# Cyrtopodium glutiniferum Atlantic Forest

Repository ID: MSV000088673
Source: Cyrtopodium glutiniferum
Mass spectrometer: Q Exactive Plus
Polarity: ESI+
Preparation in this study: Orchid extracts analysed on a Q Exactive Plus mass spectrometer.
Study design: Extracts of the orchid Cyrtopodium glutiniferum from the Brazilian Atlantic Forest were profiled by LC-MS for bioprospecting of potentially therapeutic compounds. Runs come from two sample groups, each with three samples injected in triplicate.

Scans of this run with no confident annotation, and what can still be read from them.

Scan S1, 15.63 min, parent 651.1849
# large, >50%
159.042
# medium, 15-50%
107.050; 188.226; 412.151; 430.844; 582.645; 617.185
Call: By mass alone: 107.050 C7H7O+. Tentative formulas, best first: C35H32NaO11+, score 0.26.

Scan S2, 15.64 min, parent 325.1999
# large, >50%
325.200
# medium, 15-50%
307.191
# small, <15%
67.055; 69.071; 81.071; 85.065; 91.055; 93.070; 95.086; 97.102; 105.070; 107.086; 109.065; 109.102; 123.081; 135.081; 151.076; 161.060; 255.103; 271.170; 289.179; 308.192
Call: Mass differences fit H2O to 307.191, 2 H2O to 289.179, 3 H2O to 271.170. By mass alone: 135.081 C9H11O+, 123.081 C8H11O+, 109.102 C8H13+, 109.065 C7H9O+, 107.086 C8H11+, 105.070 C8H9+, 97.102 C7H13+, 95.086 C7H11+, 93.070 C7H9+, 91.055 C7H7+, 85.065 C5H9O+, 81.071 C6H9+, 69.071 C5H9+, 67.055 C5H7+.

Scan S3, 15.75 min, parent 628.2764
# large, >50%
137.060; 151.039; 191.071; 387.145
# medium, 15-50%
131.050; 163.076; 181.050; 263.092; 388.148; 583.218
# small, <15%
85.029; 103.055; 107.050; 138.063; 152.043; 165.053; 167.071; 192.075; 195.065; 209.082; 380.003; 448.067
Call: By mass alone: 151.039 C8H7O3+, 107.050 C7H7O+, 103.055 C8H7+.
